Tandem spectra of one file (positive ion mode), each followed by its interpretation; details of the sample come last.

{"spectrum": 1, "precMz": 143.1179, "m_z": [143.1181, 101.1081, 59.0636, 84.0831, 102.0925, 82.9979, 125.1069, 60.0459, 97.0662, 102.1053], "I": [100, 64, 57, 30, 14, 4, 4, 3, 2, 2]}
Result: Likely formula C7H14N2O ([M+H]+, ion C7H15N2O+). Elutes at 18.0 min.

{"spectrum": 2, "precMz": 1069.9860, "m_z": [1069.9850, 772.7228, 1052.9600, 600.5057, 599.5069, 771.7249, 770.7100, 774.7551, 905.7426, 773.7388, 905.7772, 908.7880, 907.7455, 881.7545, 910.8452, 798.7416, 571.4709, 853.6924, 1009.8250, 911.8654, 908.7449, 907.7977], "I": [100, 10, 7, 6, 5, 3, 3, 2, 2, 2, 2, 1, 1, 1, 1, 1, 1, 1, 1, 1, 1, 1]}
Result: Best ion formula, uncertain: C69H130NO6+. The selected precursor is its M+1 isotope peak. Elutes at 12.1 min.

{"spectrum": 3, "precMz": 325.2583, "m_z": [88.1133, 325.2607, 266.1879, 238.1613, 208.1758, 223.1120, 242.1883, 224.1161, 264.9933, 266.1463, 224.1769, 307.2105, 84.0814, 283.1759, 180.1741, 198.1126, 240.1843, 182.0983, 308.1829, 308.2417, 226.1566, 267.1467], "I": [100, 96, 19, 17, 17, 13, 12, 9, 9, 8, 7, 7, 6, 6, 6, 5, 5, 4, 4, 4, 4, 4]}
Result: By mass alone: 88.1133 C5H14N+, 84.0814 C5H10N+. Elutes at 11.6 min.

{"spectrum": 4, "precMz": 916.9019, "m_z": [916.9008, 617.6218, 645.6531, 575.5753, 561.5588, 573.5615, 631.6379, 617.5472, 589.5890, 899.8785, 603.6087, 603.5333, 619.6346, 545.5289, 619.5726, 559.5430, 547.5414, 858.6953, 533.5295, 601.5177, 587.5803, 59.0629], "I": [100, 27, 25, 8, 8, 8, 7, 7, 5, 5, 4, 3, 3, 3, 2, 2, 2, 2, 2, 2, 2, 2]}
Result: Mass differences fit NH3 to 899.8785. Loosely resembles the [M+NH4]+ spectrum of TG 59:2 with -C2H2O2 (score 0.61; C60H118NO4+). Elutes at 12.0 min.

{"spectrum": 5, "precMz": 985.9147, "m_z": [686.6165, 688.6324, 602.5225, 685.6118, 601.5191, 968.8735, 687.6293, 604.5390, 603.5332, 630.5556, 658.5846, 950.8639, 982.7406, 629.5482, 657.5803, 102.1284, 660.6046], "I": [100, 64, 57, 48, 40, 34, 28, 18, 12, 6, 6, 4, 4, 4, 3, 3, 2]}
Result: Best ion formula, uncertain: C64H121O6+. This ion alone may not settle the call. Elutes at 11.0 min.

{"spectrum": 6, "precMz": 1181.0355, "m_z": [1181.0387, 881.7561, 883.7640, 599.5015, 601.5185, 603.5314, 879.7369, 907.7673, 1164.0078, 577.5185, 863.7479, 605.5525, 261.2208, 575.5000, 597.4872], "I": [100, 51, 14, 14, 11, 11, 4, 4, 3, 3, 3, 2, 2, 1, 1], "assignment": ["C75H138NO8+ precursor", "C57H101O6+", "C56H101NO6+•", "", "", "", "", "", "", "", "C57H99O5+", "", "", "", ""]}
Result: Best ion formula, uncertain: C75H138NO8+. Likely class: Glycerolipids. Elutes at 11.2 min.

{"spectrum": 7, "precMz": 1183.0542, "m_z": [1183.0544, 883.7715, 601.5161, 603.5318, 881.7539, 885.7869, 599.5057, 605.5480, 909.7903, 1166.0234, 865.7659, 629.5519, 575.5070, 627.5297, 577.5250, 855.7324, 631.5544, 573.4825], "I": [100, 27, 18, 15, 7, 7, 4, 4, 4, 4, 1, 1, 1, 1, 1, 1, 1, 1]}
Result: The ion is C75H140NO8+. Elutes at 11.4 min.

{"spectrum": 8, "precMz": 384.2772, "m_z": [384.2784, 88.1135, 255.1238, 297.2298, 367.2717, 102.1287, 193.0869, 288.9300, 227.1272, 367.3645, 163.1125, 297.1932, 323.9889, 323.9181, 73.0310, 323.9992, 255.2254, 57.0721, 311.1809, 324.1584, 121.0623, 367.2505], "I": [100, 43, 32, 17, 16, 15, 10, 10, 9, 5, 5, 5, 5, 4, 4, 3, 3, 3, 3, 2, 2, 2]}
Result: By mass alone: 163.1125 C11H15O+, 102.1287 C6H16N+. Elutes at 15.6 min.

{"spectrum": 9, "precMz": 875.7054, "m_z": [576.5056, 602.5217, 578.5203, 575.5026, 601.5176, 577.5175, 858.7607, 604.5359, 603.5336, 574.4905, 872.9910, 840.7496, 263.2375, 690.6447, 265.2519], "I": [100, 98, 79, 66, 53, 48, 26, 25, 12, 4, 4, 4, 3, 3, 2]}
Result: Best ion formula, uncertain: C55H96NaO6+. This ion alone may not settle the call. Elutes at 11.0 min.

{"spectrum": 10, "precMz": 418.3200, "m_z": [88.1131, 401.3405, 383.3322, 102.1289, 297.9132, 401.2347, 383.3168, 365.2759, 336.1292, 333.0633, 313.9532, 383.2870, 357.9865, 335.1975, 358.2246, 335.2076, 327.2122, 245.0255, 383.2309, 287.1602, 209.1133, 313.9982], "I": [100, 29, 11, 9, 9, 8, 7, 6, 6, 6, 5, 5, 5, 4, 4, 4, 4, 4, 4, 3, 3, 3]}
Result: By mass alone: 102.1289 C6H16N+, 88.1131 C5H14N+. Elutes at 14.9 min.

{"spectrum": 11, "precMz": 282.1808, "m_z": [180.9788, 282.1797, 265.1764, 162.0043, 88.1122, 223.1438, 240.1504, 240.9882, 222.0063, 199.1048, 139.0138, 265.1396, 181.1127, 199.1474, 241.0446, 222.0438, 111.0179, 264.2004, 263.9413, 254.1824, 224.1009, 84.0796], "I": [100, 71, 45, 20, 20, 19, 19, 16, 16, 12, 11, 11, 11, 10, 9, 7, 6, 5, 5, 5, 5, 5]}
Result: By mass alone: 139.0138 C5H3N2O3+, 88.1122 C5H14N+. Elutes at 18.3 min.

{"spectrum": 12, "precMz": 857.7520, "m_z": [857.7567, 601.5173, 575.5010, 839.7458, 577.5179, 603.5331, 545.4906, 527.4720, 313.2744, 855.0130, 759.6849], "I": [100, 31, 10, 6, 6, 4, 2, 1, 1, 1, 1], "assignment": ["C55H101O6+ precursor", "C39H69O4+", "", "C55H99O5+ (H2O lost)", "C37H69O4+", "C39H71O4+", "", "", "", "", ""]}
Result: Best ion formula, uncertain: C55H101O6+. Elutes at 10.3 min.

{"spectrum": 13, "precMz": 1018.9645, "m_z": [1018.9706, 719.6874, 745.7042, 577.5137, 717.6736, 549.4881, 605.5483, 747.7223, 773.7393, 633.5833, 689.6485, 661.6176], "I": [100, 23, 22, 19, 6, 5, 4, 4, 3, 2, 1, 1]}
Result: The ion is C65H128NO6+. Elutes at 12.2 min.

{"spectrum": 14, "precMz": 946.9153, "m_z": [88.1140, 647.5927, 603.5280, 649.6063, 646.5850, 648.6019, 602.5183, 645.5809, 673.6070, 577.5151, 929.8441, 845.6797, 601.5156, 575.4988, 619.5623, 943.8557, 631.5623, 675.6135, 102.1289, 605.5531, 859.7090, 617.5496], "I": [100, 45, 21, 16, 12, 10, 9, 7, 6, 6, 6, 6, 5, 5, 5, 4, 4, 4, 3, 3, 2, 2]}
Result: Best ion formula, uncertain: C61H120NO5+. Elutes at 11.0 min.

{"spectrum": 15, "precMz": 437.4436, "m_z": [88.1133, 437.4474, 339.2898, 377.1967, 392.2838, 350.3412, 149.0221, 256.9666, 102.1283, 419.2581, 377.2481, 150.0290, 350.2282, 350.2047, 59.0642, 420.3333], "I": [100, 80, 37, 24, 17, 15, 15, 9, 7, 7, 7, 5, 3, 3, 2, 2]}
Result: By mass alone: 102.1283 C6H16N+, 88.1133 C5H14N+. Elutes at 15.8 min.

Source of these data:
Source: Mus musculus
Genotype: db/db
Enos background: +/+
Material: sciatic nerve
Health: diabetic
Title: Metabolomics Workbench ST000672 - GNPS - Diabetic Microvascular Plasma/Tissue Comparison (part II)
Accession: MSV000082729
